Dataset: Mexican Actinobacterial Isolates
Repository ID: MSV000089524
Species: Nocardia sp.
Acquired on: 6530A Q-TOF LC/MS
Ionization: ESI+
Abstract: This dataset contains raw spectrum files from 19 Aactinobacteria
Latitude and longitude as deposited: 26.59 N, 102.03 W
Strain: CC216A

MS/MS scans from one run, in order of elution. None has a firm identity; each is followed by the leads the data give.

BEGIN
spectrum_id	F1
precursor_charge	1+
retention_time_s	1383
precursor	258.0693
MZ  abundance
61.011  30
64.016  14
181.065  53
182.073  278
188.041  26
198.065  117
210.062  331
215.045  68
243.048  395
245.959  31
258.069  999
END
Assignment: Ion formula C13H12N3OS+; adduct and structure open. This scan alone may not settle the call.

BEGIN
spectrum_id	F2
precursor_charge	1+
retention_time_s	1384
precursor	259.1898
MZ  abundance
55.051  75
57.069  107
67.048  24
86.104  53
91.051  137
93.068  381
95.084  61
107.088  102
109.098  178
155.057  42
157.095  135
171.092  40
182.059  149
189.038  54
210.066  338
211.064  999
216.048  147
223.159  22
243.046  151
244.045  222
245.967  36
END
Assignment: Tentative composition C14H27O4+. This scan alone may not settle the call. Some main peaks are unassigned, so the spectrum may be mixed.

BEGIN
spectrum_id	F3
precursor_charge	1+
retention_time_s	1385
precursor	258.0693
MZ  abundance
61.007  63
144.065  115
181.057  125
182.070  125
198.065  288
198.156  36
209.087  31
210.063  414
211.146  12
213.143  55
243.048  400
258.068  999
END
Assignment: C13H12N3OS+; most likely C13H11N3OS as [M+H]+. No structure assigned.
Peaks: 182.070 C11H8N3+ (C2H4OS lost) | 198.065 C11H8N3O+ (C2H4S lost) | 258.068 precursor

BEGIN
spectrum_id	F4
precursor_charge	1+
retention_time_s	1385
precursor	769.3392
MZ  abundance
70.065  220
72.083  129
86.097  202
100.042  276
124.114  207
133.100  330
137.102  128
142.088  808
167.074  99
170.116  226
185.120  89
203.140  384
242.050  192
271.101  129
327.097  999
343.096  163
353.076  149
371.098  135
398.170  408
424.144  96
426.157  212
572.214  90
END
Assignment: By mass alone: 86.097 C5H12N+, 70.065 C4H8N+. Commonly read as 86.097 (leucine or isoleucine immonium), 70.065 (proline immonium), though other structures fit. Formula: undetermined. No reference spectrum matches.

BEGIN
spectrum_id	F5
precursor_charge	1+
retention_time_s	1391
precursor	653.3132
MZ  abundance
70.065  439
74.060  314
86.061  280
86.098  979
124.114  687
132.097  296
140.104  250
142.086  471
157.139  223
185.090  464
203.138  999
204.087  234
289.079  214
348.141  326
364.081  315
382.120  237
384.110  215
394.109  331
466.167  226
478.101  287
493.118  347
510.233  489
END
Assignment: By mass alone: 86.098 C5H12N+, 86.061 C4H8NO+, 74.060 C3H8NO+, 70.065 C4H8N+. Commonly read as 86.098 (leucine or isoleucine immonium), 70.065 (proline immonium), though other structures fit. Formula: undetermined. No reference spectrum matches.

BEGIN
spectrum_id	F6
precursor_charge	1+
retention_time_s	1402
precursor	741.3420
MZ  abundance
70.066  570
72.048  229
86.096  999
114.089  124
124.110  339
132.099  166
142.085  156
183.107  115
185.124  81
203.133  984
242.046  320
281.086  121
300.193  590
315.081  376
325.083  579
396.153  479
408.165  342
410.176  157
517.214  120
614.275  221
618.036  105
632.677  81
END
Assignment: By mass alone: 86.096 C5H12N+, 70.066 C4H8N+. Commonly read as 86.096 (leucine or isoleucine immonium), 70.066 (proline immonium), though other structures fit. Formula: undetermined. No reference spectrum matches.

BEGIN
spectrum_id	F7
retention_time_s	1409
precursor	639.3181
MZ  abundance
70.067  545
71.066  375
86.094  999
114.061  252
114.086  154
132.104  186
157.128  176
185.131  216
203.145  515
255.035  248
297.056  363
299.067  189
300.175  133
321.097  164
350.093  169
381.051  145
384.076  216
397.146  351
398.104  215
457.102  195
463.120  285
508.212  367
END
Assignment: By mass alone: 86.094 C5H12N+, 70.067 C4H8N+. Commonly read as 86.094 (leucine or isoleucine immonium), 70.067 (proline immonium), though other structures fit. Formula: undetermined. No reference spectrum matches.

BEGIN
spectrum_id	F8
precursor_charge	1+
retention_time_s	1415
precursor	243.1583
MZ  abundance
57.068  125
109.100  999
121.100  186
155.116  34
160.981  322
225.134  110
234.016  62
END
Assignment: Tentative composition C13H23O4+. This scan alone may not settle the call.
Peaks: 109.100 C8H13+ (C5H10O4 lost) | 121.100 C9H13+ (C4H10O4 lost)
